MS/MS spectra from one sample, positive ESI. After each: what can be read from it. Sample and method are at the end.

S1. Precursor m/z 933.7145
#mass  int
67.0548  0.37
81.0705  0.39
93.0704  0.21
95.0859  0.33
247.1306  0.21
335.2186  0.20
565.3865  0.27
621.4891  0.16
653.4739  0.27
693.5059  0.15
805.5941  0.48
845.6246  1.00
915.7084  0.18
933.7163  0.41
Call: Best ion formula, uncertain: C57H98NaO8+. Retention 7.6 min.

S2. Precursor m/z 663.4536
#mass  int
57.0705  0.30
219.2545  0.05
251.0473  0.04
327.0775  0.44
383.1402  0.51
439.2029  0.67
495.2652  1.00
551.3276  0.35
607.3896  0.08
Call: Likely Tris(2,4-di-tert-butylphenyl)phosphate, CC(C)(C)c1ccc(OP(=O)(Oc2ccc(C(C)(C)C)cc2C(C)(C)C)Oc2ccc(C(C)(C)C)cc2C(C)(C)C)c(C(C)(C)C)c1 or a close isomer (C42H63O4P, [M+H]+). Class: Organic phosphoric acids and derivatives. Retention 8.1 min.
Structure candidates for C42H63O4P [M+H]+, most likely first: Tris(2,4-di-tert-butylphenyl)phosphate, CC(C)(C)c1ccc(OP(=O)(Oc2ccc(C(C)(C)C)cc2C(C)(C)C)Oc2ccc(C(C)(C)C)cc2C(C)(C)C)c(C(C)(C)C)c1: 31%; tris(3,5-ditert-butylphenyl) phosphate, CC(C)(C)c1cc(OP(=O)(Oc2cc(C(C)(C)C)cc(C(C)(C)C)c2)Oc2cc(C(C)(C)C)cc(C(C)(C)C)c2)cc(C(C)(C)C)c1: 5%; tris[2-(2,4,4-trimethylpentan-2-yl)phenyl] phosphate, CC(C)(C)CC(C)(C)c1ccccc1OP(=O)(Oc1ccccc1C(C)(C)CC(C)(C)C)Oc1ccccc1C(C)(C)CC(C)(C)C: 5%; none of these: 59%

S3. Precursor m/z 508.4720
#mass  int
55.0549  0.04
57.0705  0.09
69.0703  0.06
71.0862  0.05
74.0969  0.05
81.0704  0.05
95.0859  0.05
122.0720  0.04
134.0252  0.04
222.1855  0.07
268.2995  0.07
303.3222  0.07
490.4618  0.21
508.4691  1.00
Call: Mass differences fit H2O to 490.4618. Small ions: 95.0859 C7H11+, 81.0704 C6H9+, 74.0969 C4H12N+, 69.0703 C5H9+. Retention 7.6 min.

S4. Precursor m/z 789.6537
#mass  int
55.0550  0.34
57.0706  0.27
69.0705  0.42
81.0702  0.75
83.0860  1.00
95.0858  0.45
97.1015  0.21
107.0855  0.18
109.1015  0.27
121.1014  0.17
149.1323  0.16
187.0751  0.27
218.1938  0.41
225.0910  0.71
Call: Best ion formula, uncertain: C56H85O2+. Retention 7.7 min.

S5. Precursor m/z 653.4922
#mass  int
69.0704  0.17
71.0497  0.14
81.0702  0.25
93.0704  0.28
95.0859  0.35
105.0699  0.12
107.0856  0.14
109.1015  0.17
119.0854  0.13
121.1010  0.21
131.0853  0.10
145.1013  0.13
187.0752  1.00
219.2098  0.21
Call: Small ions: 121.1010 C9H13+, 109.1015 C8H13+, 107.0856 C8H11+, 95.0859 C7H11+, 93.0704 C7H9+, 81.0702 C6H9+, 71.0497 C4H7O+, 69.0704 C5H9+. Ranked ion formulas (unconfirmed): C45H65O3+ (94% of fragment height). If right, neutral C45H64O3, [M+H]+. Retention 7.5 min.

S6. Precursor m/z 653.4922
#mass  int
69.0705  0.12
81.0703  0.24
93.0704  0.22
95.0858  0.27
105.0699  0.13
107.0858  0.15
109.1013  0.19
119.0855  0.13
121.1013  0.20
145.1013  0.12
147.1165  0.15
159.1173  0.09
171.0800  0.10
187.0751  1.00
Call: Small ions: 121.1013 C9H13+, 119.0855 C9H11+, 109.1013 C8H13+, 107.0858 C8H11+, 105.0699 C8H9+, 95.0858 C7H11+, 93.0704 C7H9+, 81.0703 C6H9+. Retention 7.4 min.

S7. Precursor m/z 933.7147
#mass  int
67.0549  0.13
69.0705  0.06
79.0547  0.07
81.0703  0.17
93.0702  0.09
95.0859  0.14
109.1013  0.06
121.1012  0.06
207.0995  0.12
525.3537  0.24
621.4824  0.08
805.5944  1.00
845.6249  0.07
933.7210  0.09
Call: Small ions: 121.1012 C9H13+, 109.1013 C8H13+, 95.0859 C7H11+, 93.0702 C7H9+, 81.0703 C6H9+, 79.0547 C6H7+. Retention 7.9 min.

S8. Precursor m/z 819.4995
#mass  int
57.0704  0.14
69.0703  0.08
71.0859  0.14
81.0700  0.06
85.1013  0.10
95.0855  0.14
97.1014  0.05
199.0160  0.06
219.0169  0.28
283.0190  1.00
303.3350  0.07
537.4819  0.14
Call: Small ions: 97.1014 C7H13+, 95.0855 C7H11+, 85.1013 C6H13+, 81.0700 C6H9+, 71.0859 C5H11+, 69.0703 C5H9+, 57.0704 C4H9+. Retention 8.2 min.

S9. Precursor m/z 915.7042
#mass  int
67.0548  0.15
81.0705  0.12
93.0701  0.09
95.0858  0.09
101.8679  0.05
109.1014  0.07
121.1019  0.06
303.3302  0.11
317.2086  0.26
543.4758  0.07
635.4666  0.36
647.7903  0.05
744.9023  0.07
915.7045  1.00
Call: Ion C57H96NaO7+, likely [M+Na]+ of C57H96O7; structure open. A better scan would help confirm this. Retention 7.8 min.

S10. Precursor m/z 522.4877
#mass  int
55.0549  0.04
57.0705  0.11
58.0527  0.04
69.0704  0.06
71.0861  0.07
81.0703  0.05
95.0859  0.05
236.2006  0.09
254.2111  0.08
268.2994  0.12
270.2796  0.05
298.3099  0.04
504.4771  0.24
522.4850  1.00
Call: Small ions: 95.0859 C7H11+, 81.0703 C6H9+, 71.0861 C5H11+, 69.0704 C5H9+. Retention 7.9 min.

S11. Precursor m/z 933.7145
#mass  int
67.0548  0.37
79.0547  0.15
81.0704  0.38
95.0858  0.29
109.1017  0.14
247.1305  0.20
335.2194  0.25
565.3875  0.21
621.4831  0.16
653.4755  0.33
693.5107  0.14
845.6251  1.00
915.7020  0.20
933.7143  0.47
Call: Best ion formula, uncertain: C57H98NaO8+. Retention 7.5 min.

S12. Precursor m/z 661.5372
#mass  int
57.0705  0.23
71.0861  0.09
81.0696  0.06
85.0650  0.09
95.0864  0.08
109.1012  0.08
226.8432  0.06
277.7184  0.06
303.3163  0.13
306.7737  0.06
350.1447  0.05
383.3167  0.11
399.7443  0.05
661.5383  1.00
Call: Best ion formula, uncertain: C39H74NaO6+. A better scan would help confirm this. Retention 7.8 min.

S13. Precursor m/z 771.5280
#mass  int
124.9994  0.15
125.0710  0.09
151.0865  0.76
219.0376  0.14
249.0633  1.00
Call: Small ions: 151.0865 C8H11N2O+, 125.0710 C6H9N2O+. Retention 7.2 min.

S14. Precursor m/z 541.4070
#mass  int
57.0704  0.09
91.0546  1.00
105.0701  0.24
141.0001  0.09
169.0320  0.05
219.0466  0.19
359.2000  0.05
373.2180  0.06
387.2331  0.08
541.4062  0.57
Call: Small ions: 105.0701 C8H9+, 91.0546 C7H7+, 57.0704 C4H9+. Commonly read as 91.0546 (benzyl or tropylium), though other structures fit. Ranked ion formulas (unconfirmed): C35H57O2S+ (53% of fragment height). Retention 7.9 min.

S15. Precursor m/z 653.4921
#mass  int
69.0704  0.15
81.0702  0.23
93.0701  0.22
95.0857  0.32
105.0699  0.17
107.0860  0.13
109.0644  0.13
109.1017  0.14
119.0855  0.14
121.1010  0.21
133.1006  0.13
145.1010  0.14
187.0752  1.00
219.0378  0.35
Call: Small ions: 145.1010 C11H13+, 121.1010 C9H13+, 109.1017 C8H13+, 105.0699 C8H9+, 95.0857 C7H11+, 93.0701 C7H9+, 81.0702 C6H9+, 69.0704 C5H9+. Retention 7.6 min.

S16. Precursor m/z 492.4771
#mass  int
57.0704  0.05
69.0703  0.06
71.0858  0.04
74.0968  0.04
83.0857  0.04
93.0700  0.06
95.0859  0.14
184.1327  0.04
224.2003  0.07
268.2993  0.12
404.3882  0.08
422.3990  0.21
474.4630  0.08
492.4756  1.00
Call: Best ion formula, uncertain: C32H62NO2+. Retention 7.8 min.

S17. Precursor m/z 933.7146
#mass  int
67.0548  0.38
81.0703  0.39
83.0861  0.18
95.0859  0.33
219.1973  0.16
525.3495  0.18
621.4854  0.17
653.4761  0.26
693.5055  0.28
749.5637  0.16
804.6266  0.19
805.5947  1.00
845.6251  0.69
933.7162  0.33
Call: Best ion formula, uncertain: C57H98NaO8+. Retention 7.7 min.

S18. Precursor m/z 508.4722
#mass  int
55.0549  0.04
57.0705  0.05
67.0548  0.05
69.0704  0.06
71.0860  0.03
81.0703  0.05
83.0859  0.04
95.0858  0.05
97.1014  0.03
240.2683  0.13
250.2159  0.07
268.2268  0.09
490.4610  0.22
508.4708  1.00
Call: Best ion formula, uncertain: C32H62NO3+. Retention 7.3 min.

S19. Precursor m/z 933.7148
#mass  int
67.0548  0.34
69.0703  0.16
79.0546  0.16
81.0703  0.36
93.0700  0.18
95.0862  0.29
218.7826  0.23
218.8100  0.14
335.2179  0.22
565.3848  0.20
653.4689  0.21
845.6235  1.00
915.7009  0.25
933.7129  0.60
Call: Best ion formula, uncertain: C57H98NaO8+. Retention 7.3 min.

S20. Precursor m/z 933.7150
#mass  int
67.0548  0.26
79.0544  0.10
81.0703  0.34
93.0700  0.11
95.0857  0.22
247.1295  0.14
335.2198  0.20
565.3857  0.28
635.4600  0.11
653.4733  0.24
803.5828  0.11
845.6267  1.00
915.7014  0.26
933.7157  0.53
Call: Best ion formula, uncertain: C57H98NaO8+. Retention 7.2 min.

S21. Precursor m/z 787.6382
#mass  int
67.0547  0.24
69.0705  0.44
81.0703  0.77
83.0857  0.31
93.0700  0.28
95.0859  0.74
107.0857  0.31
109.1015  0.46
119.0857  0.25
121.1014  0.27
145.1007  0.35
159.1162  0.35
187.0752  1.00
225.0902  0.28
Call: Ion C56H83O2+, likely [M+H]+ of C56H82O2; structure open. Class: Prenol lipids. Retention 7.5 min.
Structure candidates for C56H82O2 [M+H]+, most likely first: beta-dihydromenaquinone-9, CC(C)=CCCC(C)=CCCC(C)=CCCC(C)=CCCC(C)=CCCC(C)=CCCC(C)=CCCC(C)CCCC(C)=CCC1=C(C)C(=O)c2ccccc2C1=O: 16%; none of these: 84%

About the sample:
Sample origin: Streptomyces sp.
Mass spectrometer: Q Exactive HF
Method: high mass range acquisition
Data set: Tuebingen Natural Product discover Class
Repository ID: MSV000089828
